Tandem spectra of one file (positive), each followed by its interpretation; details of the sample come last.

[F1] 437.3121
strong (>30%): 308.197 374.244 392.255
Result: Ion formula probably C23H41N4O4+. (p = 0.54). RT 10.4 min.
Peak assignments: 392.255: C21H34N3O4+ (loss of C2H7N); 374.244: C21H32N3O3+ (loss of C2H9NO); 308.197: C16H26N3O3+

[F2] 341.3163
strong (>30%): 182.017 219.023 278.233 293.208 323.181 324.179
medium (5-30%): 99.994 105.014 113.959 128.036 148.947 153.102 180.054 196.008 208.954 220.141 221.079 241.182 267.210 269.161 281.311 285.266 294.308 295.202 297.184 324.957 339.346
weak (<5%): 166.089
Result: Ion formula probably C20H41N2O2+. This scan alone may not settle the call. Some main peaks are unassigned, so the spectrum may be mixed. RT 10.4 min.

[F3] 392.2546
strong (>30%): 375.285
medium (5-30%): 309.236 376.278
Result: The ion is C21H34N3O4+. This scan alone may not settle the call. Some main peaks are unassigned, so the spectrum may be mixed. RT 10.6 min.

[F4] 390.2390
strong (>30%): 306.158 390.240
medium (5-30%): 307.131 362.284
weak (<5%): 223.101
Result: Ion formula probably C21H32N3O4+. This scan alone may not settle the call. (p = 0.83). RT 10.6 min.
Peak assignments: 390.240: C21H32N3O4+ precursor; 306.158: C16H22N2O4+•

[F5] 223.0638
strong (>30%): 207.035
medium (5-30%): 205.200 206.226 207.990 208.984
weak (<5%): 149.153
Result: Reads as siloxane background ion. This scan alone may not settle the call. (p = 0.93). RT 10.6 min.

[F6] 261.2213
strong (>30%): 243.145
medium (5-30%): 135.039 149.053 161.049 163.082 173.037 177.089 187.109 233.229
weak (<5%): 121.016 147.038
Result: Ion formula probably C18H29O+. This scan alone may not settle the call. Some main peaks are unassigned, so the spectrum may be mixed. RT 10.6 min.

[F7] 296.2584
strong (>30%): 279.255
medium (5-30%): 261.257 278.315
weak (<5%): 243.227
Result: The ion is C18H34NO2+. This scan alone may not settle the call. (p = 0.98). RT 10.7 min.

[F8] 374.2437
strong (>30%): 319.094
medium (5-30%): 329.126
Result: Ion formula probably C21H32N3O3+. Another ion of the same compound would help confirm this. RT 10.7 min.

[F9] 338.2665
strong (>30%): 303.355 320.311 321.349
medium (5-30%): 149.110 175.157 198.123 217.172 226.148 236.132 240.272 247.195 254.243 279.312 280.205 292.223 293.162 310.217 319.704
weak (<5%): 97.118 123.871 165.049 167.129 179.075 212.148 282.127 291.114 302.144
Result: Ion formula probably C18H37NNaO3+. Another ion of the same compound would help confirm this. RT 10.7 min.

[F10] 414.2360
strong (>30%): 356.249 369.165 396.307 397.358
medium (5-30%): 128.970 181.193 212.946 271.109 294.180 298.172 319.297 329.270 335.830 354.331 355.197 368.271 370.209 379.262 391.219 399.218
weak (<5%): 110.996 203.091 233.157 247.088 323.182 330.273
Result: The ion is C21H33N3NaO4+. Another ion of the same compound would help confirm this. RT 10.8 min.

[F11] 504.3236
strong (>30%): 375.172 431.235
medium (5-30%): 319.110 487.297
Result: Ion formula probably C29H47NO4P+. (p = 0.59). RT 10.8 min.
Chance of each structure for C29H43O4P [M+NH4]+: CC(C)(C)c1cc2c(c(C(C)(C)C)c1)OP(=O)(O)Oc1c(cc(C(C)(C)C)cc1C(C)(C)C)C2 (47%); none of these (53%)
Peak assignments: 487.297: C29H44O4P+ (loss of NH3); 431.235: C25H36O4P+ (loss of C4H11N); 375.172: C21H28O4P+; 319.110: C17H20O4P+

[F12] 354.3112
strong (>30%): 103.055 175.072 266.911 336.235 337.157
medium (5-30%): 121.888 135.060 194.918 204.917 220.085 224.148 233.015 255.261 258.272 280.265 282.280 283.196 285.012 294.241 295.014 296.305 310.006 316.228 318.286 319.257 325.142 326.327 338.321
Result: Reads as siloxane background ion. This scan alone may not settle the call. (p = 0.93). RT 10.8 min.

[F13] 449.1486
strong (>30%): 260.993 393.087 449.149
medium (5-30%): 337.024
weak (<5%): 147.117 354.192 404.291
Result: Precursor loses C4H8 to 393.087. Low-mass fragments fit 147.117 C11H15+. No confident formula. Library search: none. RT 10.8 min.

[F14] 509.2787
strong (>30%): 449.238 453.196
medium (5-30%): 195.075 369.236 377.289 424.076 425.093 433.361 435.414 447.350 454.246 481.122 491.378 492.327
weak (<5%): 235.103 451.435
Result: The ion is C29H43NaO4P+. Another ion of the same compound would help confirm this. RT 10.9 min.

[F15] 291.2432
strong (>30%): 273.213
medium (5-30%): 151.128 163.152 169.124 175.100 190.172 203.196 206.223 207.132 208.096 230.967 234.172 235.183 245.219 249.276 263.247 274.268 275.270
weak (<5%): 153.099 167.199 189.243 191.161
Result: Ion formula probably C18H31N2O+. This scan alone may not settle the call. RT 11.0 min.

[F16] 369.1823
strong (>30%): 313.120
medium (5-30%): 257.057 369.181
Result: Ion formula probably C21H25N2O4+. RT 11.0 min.

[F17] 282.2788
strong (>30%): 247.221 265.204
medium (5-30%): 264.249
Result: Ion formula probably C18H36NO+. Some main peaks are unassigned, so the spectrum may be mixed. RT 11.1 min.

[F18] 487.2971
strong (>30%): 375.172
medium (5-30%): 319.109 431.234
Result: [M+H]+ of C29H43O4P; best candidate, uncertain: CC(C)(C)c1cc2c(c(C(C)(C)C)c1)OP(=O)(O)Oc1c(cc(C(C)(C)C)cc1C(C)(C)C)C2. (p = 0.54). RT 11.2 min.
Chance of each structure for C29H43O4P [M+H]+: CC(C)(C)c1cc2c(c(C(C)(C)C)c1)OP(=O)(O)Oc1c(cc(C(C)(C)C)cc1C(C)(C)C)C2 (54%); CC(C)(C)c1ccc2c(C(C)(C)C)c1Cc1c(C(C)(C)C)ccc(c1C(C)(C)C)OP(=O)(O)O2 (4%); COP1(=O)Oc2c(cc(C(C)(C)C)cc2C(C)(C)C)-c2cc(C(C)(C)C)cc(C(C)(C)C)c2O1 (4%); CC(C)(C)c1cc2c(c(C(C)(C)C)c1)Cc1c(cc(C(C)(C)C)cc1C(C)(C)C)OP(=O)(O)O2 (4%); none of these (34%)
Peak assignments: 431.234: C25H36O4P+ (loss of C4H8); 375.172: C21H28O4P+; 319.109: C17H20O4P+

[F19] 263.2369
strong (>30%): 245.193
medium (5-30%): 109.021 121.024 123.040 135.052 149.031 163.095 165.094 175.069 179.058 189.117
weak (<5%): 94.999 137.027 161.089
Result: The ion is C18H31O+. This scan alone may not settle the call. Some main peaks are unassigned, so the spectrum may be mixed. RT 11.4 min.

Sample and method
Source: Homo sapiens
Instrument: LTQ Orbitrap Velos
Time: 12 hours
Treatment: icMERS-CoV infection
Material: Calu-3 2B4 cells
Method: lipidomics, positive mode
Title: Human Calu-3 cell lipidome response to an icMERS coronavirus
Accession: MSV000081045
